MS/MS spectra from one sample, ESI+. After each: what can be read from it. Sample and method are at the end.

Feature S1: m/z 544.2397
81.0702:7[C6H9+] 117.0548:10[C5H9O3+] 127.0403:5[C6H7O3+] 131.0706:6[C6H11O3+] 145.0861:100[C7H13O3+] 191.0916:9[C8H15O5+] 308.1351:5[C12H22NO8+] 416.3721:6 453.1195:5 544.2441:26[precursor]
Call: Ion C25H38NO12+, likely [M+NH4]+ of C25H34O12; structure open. This scan alone may not settle the call. It comes off at 5.4 min.

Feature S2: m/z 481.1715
85.0291:11[C4H5O2+] 127.0391:6[C6H7O3+] 127.0756:15[C7H11O2+] 145.0861:29[C7H13O3+] 147.0442:100[C9H7O2+] 155.0704:22[C8H11O3+] 189.0548:23[C11H9O3+] 305.0559:6 309.0975:13[C15H17O7+ (C8H12O4 lost)] 319.0452:26[C15H11O8+ (C8H18O3 lost)]
Call: Ion C23H29O11+, likely [M+H]+ of C23H28O11; structure open. This scan alone may not settle the call. It comes off at 5.4 min.

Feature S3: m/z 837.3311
189.0528:20[C6H14KO4+] 386.1337:8 443.1676:3 444.1761:7 457.1826:15[C32H25O3+] 488.2029:3 625.2223:3 640.2499:27[C29H45KO13+•] 747.7076:3 837.3314:100[precursor]
Call: Tentative composition C39H58KO17+. Another ion of the same compound would help confirm this. It comes off at 5.5 min.

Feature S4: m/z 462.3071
95.0863:14[C7H11+] 133.1018:34[C10H13+] 151.1119:17[C10H15O+] 155.1066:19[C9H15O2+] 173.1322:16[C13H17+] 201.1642:33[C15H21+] 219.1747:100[C15H23O+] 237.1847:58[C15H25O2+] 244.0962:72 334.7298:14
Call: Ion C23H44NO8+, likely [M+NH4]+ of C23H40O8; structure open. This scan alone may not settle the call. It comes off at 5.6 min.

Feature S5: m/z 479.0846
73.0292:2 85.0289:5[C4H5O2+] 113.0235:3 131.0343:3 141.0183:2 159.0285:3 245.0633:2 289.0532:15 303.0500:100[C15H11O7+ (C6H8O6 lost)] 435.2001:3
Call: Tentatively Quercetin-3-O-glucuronide, O=C(O)C1OC(Oc2c(-c3ccc(O)c(O)c3)oc3cc(O)cc(O)c3c2=O)C(O)C(O)C1O or a related isomer (C21H18O13, [M+H]+). It comes off at 5.6 min.
Candidates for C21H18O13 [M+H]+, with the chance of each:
  Quercetin-3-O-glucuronide, O=C(O)C1OC(Oc2c(-c3ccc(O)c(O)c3)oc3cc(O)cc(O)c3c2=O)C(O)C(O)C1O (59%)
  something else (41%)

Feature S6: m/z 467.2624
81.0708:2[C6H9+] 127.0393:5[C6H7O3+] 147.0441:15[C9H7O2+] 153.0183:44[C7H5O4+] 165.0548:2[C9H9O3+] 203.0532:2[C6H12NaO6+] 303.0505:6 303.0847:2 305.1375:2[C15H22NaO5+ (C8H18O3 lost)] 467.2635:100[precursor]
Call: Ion C23H40NaO8+, likely [M+Na]+ of C23H40O8; structure open. This scan alone may not settle the call. It comes off at 5.7 min.

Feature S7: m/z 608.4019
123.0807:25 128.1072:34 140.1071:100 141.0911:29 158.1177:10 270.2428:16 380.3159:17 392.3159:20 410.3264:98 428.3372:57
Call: Small ions: 158.1177 C8H16NO2+, 141.0911 C8H13O2+, 140.1071 C8H14NO+, 128.1072 C7H14NO+, 123.0807 C8H11O+. No confident formula. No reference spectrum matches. It comes off at 6.0 min.

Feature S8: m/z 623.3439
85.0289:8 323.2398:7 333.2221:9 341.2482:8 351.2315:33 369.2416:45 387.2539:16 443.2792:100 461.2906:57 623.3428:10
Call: Ion formula C33H51O11+; adduct and structure open. It comes off at 6.0 min.

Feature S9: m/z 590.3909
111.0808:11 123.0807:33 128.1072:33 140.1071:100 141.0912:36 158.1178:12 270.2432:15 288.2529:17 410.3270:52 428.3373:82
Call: Neutral losses: C6H12O6 to 410.3270. Small ions: 158.1178 C8H16NO2+, 141.0912 C8H13O2+, 140.1071 C8H14NO+, 128.1072 C7H14NO+, 123.0807 C8H11O+, 111.0808 C7H11O+. No confident formula. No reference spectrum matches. It comes off at 6.0 min.

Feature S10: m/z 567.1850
127.9218:2 271.0440:4[C9H12NaO8+] 316.1208:2 319.1308:27[C19H20NaO3+] 334.6918:3 334.7305:4 363.0880:2 481.1834:10 523.1942:47[C27H32NaO9+ (CO2 lost)] 567.1852:100[precursor]
Call: Ion C28H32NaO11+, likely [M+Na]+ of C28H32O11; structure open. It comes off at 6.1 min.

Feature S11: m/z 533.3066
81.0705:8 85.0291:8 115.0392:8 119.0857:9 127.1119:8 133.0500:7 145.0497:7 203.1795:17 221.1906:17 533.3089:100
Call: Small ions: 145.0497 C6H9O4+, 133.0500 C5H9O4+, 127.1119 C8H15O+, 119.0857 C9H11+, 115.0392 C5H7O3+, 85.0291 C4H5O2+, 81.0705 C6H9+. No confident formula. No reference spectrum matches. It comes off at 6.1 min.

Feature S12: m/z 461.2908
67.0550:16[C5H7+] 81.0341:21[C5H5O+] 81.0705:21[C6H9+] 149.1327:22[C11H17+] 175.1118:14[C12H15O+] 193.1225:19[C12H17O2+] 334.7889:15 369.2422:29 443.2790:22 461.2909:100[precursor]
Call: Tentative composition C27H41O6+. It comes off at 6.3 min.

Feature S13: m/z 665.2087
97.0287:35[C5H5O2+] 115.0393:86[C5H7O3+] 125.0235:32[C6H5O3+] 143.0340:96[C6H7O4+] 171.1017:49[C9H15O3+] 199.0969:22[C10H15O4+] 303.0498:100 345.0613:59[C17H13O8+] 413.0869:23[C21H17O9+] 431.0983:18[C21H19O10+]
Call: Ion C31H37O16+, likely [M+H]+ of C31H36O16; structure open. It comes off at 6.3 min.

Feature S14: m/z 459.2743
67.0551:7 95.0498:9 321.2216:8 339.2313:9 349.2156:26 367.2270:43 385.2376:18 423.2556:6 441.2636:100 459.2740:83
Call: Tentative composition C27H39O6+. It comes off at 6.3 min.

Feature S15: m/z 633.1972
123.0442:51[C7H7O2+] 127.0393:38[C6H7O3+] 163.0392:29[C9H7O3+] 193.0865:61[C11H13O3+] 247.0601:78[C13H11O5+] 287.0549:24 329.1018:54 341.1019:47 355.1169:30 463.1374:100
Call: Ion C34H33O12+, likely [M+H]+ of C34H32O12; structure open. It comes off at 6.9 min.

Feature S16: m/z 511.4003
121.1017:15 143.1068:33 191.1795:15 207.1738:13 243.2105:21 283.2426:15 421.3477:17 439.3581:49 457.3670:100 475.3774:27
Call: Tentative composition C30H55O6+. It comes off at 7.3 min.

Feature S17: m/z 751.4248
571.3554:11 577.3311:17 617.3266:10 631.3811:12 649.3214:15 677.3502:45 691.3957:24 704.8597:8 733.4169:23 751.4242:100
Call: Tentative composition C38H64NaO13+. Another ion of the same compound would help confirm this. It comes off at 7.5 min.

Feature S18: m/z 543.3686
109.1016:48[C8H13+] 121.1014:77[C9H13+] 127.0755:56[C7H11O2+] 189.1636:54[C14H21+] 191.1798:58[C14H23+] 231.1748:44[C16H23O+] 283.2419:83 421.3472:58[C30H45O+ (C3H6O5 lost)] 439.3565:82 543.3710:100[precursor]
Call: Ion formula C33H51O6+; adduct and structure open. This scan alone may not settle the call. It comes off at 7.5 min.

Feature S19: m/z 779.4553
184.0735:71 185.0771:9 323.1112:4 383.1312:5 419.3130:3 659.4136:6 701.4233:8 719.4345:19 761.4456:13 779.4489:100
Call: Neutral losses: H2O to 761.4456, C2H4O2 to 719.4345. No confident formula. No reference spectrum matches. It comes off at 7.6 min.

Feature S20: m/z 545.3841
81.0705:23[C6H9+] 259.2057:19[C18H27O+] 261.2215:21[C18H29O+] 267.1592:25[C15H23O4+] 335.2577:19 435.3270:21[C30H43O2+ (C3H10O4 lost)] 453.3363:26 471.3458:20 527.3737:96[C33H51O5+ (H2O lost)] 545.3875:100[precursor]
Call: Tentative composition C33H53O6+. It comes off at 7.6 min.

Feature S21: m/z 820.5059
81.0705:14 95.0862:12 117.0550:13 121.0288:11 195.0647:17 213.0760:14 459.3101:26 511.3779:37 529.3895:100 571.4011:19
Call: Small ions: 117.0550 C5H9O3+, 95.0862 C7H11+, 81.0705 C6H9+. No confident formula. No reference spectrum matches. It comes off at 7.7 min.

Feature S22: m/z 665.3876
263.0892:11[C12H16NaO5+] 323.1103:21[C14H20NaO7+] 383.1312:18 441.3350:4[C27H46NaO3+] 485.3236:7 501.3560:7[C29H50NaO5+ (C5H8O6 lost)] 545.3446:19 561.3762:5 605.3664:36[C32H54NaO9+ (C2H4O2 lost)] 665.3871:100[precursor]
Call: Tentative composition C34H58NaO11+. It comes off at 7.7 min.

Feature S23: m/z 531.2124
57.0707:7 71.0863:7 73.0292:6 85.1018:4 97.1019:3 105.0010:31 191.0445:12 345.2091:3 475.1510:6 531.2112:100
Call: Neutral losses: C4H8 to 475.1510. Small ions: 97.1019 C7H13+, 85.1018 C6H13+. No confident formula. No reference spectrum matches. It comes off at 7.8 min.

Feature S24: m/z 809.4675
95.0498:1 121.0290:2 161.1325:1 569.3820:12[C33H54NaO6+] 628.4086:1 629.4023:33 689.4246:49[C37H62NaO10+ (C4H8O4 lost)] 747.6553:1 749.4450:54[C39H66NaO12+ (C2H4O2 lost)] 809.4660:100[precursor]
Call: Ion C41H70NaO14+, likely [M+Na]+ of C41H70O14; structure open. This scan alone may not settle the call. It comes off at 7.8 min.

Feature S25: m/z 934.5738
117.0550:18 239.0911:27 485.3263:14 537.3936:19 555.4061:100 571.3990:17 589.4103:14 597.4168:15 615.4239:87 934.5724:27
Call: Small ions: 117.0550 C5H9O3+. No confident formula. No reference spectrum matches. It comes off at 7.8 min.

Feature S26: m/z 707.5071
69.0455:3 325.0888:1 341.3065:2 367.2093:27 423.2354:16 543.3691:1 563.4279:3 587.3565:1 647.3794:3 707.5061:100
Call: No confident formula. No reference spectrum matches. It comes off at 7.8 min.

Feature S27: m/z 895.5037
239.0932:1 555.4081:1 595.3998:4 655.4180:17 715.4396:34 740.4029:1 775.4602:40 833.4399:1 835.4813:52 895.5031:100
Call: Tentative composition C45H76NaO16+. It comes off at 7.8 min.

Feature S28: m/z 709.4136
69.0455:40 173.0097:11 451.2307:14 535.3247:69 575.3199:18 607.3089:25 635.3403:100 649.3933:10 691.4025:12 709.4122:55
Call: Tentative composition C36H62NaO12+. Another ion of the same compound would help confirm this. It comes off at 7.9 min.

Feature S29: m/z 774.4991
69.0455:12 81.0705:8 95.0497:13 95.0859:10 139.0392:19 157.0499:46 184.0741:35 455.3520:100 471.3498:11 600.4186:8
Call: Small ions: 157.0499 C7H9O4+, 139.0392 C7H7O3+, 95.0859 C7H11+, 95.0497 C6H7O+, 81.0705 C6H9+. No confident formula. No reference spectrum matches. It comes off at 7.9 min.

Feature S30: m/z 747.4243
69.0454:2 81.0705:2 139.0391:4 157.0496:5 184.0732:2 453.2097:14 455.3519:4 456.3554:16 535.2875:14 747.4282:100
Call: Small ions: 139.0391 C7H7O3+, 81.0705 C6H9+. No confident formula. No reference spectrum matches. It comes off at 8.0 min.

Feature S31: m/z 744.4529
69.0455:15 121.0654:8[C8H9O+] 165.0546:13[C9H9O3+] 183.0653:20[C9H11O4+] 184.0739:9 261.2212:9[C18H29O+] 399.2901:100[C26H39O3+] 459.3100:77 588.7266:6 744.4565:20[precursor]
Call: Ion C38H66NO13+, likely [M+NH4]+ of C38H62O13; structure open. This scan alone may not settle the call. It comes off at 8.0 min.

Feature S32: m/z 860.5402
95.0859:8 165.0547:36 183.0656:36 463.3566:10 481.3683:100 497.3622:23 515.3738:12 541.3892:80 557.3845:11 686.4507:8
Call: Small ions: 95.0859 C7H11+. No confident formula. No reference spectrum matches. It comes off at 8.0 min.

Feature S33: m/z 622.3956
111.0810:17[C7H11O+] 127.0755:35[C7H11O2+] 233.1535:22[C15H21O2+] 297.2584:29[C22H33+] 365.2841:18[C26H37O+] 401.2695:18[C25H37O4+] 423.3259:74[C29H43O2+ (C5H13NO7 lost)] 441.3381:22[C29H45O3+ (C5H11NO6 lost)] 527.3374:27[C32H47O6+ (C2H9NO3 lost)] 545.3475:100[C32H49O7+ (C2H7NO2 lost)]
Call: Tentative composition C34H56NO9+. Another ion of the same compound would help confirm this. It comes off at 8.0 min.

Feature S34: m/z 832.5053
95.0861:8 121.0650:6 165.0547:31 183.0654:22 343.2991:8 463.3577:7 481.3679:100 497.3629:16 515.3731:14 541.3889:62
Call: Small ions: 121.0650 C8H9O+, 95.0861 C7H11+. No confident formula. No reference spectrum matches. It comes off at 8.0 min.

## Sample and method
Organism: Betula papyrifera
Mass spectrometer: Orbitrap Fusion
Material: leaf
Setting: botanical garden, adult live plants
Data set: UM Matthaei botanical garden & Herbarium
